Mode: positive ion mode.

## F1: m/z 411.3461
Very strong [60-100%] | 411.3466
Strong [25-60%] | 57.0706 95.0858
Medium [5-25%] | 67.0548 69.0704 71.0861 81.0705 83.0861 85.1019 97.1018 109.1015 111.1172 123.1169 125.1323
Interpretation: Ion formula probably C25H47O4+. Retention 1.0 min.
Fragment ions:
  57.0706 = C4H9+
  67.0548 = C5H7+
  69.0704 = C5H9+
  71.0861 = C5H11+
  81.0705 = C6H9+
  83.0861 = C6H11+
  85.1019 = C6H13+
  95.0858 = C7H11+
  97.1018 = C7H13+
  109.1015 = C8H13+
  111.1172 = C8H15+
  123.1169 = C9H15+
  125.1323 = C9H17+
  411.3466 = precursor

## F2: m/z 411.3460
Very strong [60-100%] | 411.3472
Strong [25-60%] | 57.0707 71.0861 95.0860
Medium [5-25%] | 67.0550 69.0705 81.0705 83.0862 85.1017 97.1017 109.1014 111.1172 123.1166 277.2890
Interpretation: Ion formula probably C25H47O4+. Retention 1.0 min.
Fragment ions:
  57.0707 = C4H9+
  67.0550 = C5H7+
  69.0705 = C5H9+
  71.0861 = C5H11+
  81.0705 = C6H9+
  83.0862 = C6H11+
  85.1017 = C6H13+
  95.0860 = C7H11+
  97.1017 = C7H13+
  109.1014 = C8H13+
  111.1172 = C8H15+
  123.1166 = C9H15+
  277.2890 = C20H37+
  411.3472 = precursor

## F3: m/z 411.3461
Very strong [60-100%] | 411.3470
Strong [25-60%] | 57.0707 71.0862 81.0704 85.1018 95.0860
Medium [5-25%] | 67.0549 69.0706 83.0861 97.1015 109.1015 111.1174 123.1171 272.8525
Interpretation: C25H47O4+; most likely C25H48O5 as [M+H-H2O]+. No structure assigned. (p = 0.79). Retention 1.0 min.
Fragment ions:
  57.0707 = C4H9+
  67.0549 = C5H7+
  69.0706 = C5H9+
  71.0862 = C5H11+
  81.0704 = C6H9+
  83.0861 = C6H11+
  85.1018 = C6H13+
  95.0860 = C7H11+
  97.1015 = C7H13+
  109.1015 = C8H13+
  111.1174 = C8H15+
  123.1171 = C9H15+
  411.3470 = precursor

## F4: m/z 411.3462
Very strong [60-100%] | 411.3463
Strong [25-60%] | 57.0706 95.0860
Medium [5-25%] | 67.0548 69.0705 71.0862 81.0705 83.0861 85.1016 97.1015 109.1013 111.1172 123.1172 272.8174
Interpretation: Ion formula probably C25H47O4+. Retention 0.9 min.
Fragment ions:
  57.0706 = C4H9+
  67.0548 = C5H7+
  69.0705 = C5H9+
  71.0862 = C5H11+
  81.0705 = C6H9+
  83.0861 = C6H11+
  85.1016 = C6H13+
  95.0860 = C7H11+
  97.1015 = C7H13+
  109.1013 = C8H13+
  111.1172 = C8H15+
  123.1172 = C9H15+
  411.3463 = precursor

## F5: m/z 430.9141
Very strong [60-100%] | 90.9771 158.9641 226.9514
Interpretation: Likely inorganic or metal-containing ion. (p = 0.80). Retention 1.8 min.

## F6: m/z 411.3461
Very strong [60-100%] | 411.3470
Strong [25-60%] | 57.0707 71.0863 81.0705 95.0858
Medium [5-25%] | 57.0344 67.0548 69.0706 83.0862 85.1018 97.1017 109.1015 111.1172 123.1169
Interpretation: C25H47O4+; most likely C25H48O5 as [M+H-H2O]+. No structure assigned. Likely class: Glycerolipids. (p = 0.81). Retention 0.9 min.
Fragment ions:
  57.0344 = C3H5O+
  57.0707 = C4H9+
  67.0548 = C5H7+
  69.0706 = C5H9+
  71.0863 = C5H11+
  81.0705 = C6H9+
  83.0862 = C6H11+
  85.1018 = C6H13+
  95.0858 = C7H11+
  97.1017 = C7H13+
  109.1015 = C8H13+
  111.1172 = C8H15+
  123.1169 = C9H15+
  411.3470 = precursor

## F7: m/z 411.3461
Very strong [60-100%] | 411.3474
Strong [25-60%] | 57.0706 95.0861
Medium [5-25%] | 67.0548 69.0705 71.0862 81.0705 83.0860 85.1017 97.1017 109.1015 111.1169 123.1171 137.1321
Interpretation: Ion formula probably C25H47O4+. Retention 0.9 min.
Fragment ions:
  57.0706 = C4H9+
  67.0548 = C5H7+
  69.0705 = C5H9+
  71.0862 = C5H11+
  81.0705 = C6H9+
  83.0860 = C6H11+
  85.1017 = C6H13+
  95.0861 = C7H11+
  97.1017 = C7H13+
  109.1015 = C8H13+
  111.1169 = C8H15+
  123.1171 = C9H15+
  137.1321 = C10H17+
  411.3474 = precursor

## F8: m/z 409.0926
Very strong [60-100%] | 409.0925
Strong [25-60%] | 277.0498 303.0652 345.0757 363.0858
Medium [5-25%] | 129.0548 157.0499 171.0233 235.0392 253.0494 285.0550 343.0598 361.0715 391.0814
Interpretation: Ion formula probably C22H17O8+. May be an in-source fragment. (p = 0.55). Retention 1.9 min.
Fragment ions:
  129.0548 = C6H9O3+
  157.0499 = C7H9O4+
  253.0494 = C15H9O4+
  277.0498 = C17H9O4+
  303.0652 = C19H11O4+
  343.0598 = C21H11O5+ (loss of CH6O3)
  345.0757 = C21H13O5+ (loss of CH2O2 + H2O)
  361.0715 = C21H13O6+ (loss of CH4O2)
  363.0858 = C21H15O6+ (loss of CH2O2)
  391.0814 = C22H15O7+ (loss of H2O)
  409.0925 = precursor

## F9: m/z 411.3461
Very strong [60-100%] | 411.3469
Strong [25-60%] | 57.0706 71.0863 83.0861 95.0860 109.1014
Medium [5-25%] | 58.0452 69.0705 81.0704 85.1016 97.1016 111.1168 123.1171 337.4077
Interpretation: Ion formula probably C25H47O4+. Retention 0.9 min.
Fragment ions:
  57.0706 = C4H9+
  69.0705 = C5H9+
  71.0863 = C5H11+
  81.0704 = C6H9+
  83.0861 = C6H11+
  85.1016 = C6H13+
  95.0860 = C7H11+
  97.1016 = C7H13+
  109.1014 = C8H13+
  111.1168 = C8H15+
  123.1171 = C9H15+
  411.3469 = precursor

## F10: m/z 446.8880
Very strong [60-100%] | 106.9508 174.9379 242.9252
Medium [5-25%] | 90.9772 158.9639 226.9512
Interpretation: Likely inorganic or metal-containing ion. (p = 0.80). Retention 1.8 min.

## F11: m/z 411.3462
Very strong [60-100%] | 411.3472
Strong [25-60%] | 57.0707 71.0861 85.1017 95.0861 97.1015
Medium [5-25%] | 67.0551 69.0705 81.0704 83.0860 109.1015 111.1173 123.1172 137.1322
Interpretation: Ion formula probably C25H47O4+. Retention 0.9 min.
Fragment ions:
  57.0707 = C4H9+
  67.0551 = C5H7+
  69.0705 = C5H9+
  71.0861 = C5H11+
  81.0704 = C6H9+
  83.0860 = C6H11+
  85.1017 = C6H13+
  95.0861 = C7H11+
  97.1015 = C7H13+
  109.1015 = C8H13+
  111.1173 = C8H15+
  123.1172 = C9H15+
  137.1322 = C10H17+
  411.3472 = precursor

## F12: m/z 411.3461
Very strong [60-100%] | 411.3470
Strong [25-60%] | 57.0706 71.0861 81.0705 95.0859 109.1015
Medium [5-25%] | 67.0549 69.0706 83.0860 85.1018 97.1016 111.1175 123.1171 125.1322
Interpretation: Ion formula probably C25H47O4+. Retention 0.9 min.
Fragment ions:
  57.0706 = C4H9+
  67.0549 = C5H7+
  69.0706 = C5H9+
  71.0861 = C5H11+
  81.0705 = C6H9+
  83.0860 = C6H11+
  85.1018 = C6H13+
  95.0859 = C7H11+
  97.1016 = C7H13+
  109.1015 = C8H13+
  111.1175 = C8H15+
  123.1171 = C9H15+
  125.1322 = C9H17+
  411.3470 = precursor

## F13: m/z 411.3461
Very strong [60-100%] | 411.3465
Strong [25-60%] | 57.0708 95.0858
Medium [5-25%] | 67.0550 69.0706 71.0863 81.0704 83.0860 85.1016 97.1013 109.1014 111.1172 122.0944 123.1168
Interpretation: Ion formula probably C25H47O4+. Retention 0.9 min.
Fragment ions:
  57.0708 = C4H9+
  67.0550 = C5H7+
  69.0706 = C5H9+
  71.0863 = C5H11+
  81.0704 = C6H9+
  83.0860 = C6H11+
  85.1016 = C6H13+
  95.0858 = C7H11+
  97.1013 = C7H13+
  109.1014 = C8H13+
  111.1172 = C8H15+
  123.1168 = C9H15+
  411.3465 = precursor

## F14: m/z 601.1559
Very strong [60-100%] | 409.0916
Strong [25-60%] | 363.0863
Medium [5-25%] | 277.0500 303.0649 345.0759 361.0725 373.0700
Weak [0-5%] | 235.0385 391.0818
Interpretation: Candidate ion formulas, none certain: C30H25N4O10+, score 0.13. Mass differences fit C12H20O10 to 277.0500. Retention 1.9 min.

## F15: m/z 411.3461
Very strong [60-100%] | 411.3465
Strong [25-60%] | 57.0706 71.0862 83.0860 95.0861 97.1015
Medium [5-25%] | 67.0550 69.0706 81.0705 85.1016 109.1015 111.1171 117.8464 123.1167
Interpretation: Ion formula probably C25H47O4+. Retention 0.9 min.
Fragment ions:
  57.0706 = C4H9+
  67.0550 = C5H7+
  69.0706 = C5H9+
  71.0862 = C5H11+
  81.0705 = C6H9+
  83.0860 = C6H11+
  85.1016 = C6H13+
  95.0861 = C7H11+
  97.1015 = C7H13+
  109.1015 = C8H13+
  111.1171 = C8H15+
  123.1167 = C9H15+
  411.3465 = precursor

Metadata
Organism: Quercus suber
MS platform: Orbitrap Fusion
This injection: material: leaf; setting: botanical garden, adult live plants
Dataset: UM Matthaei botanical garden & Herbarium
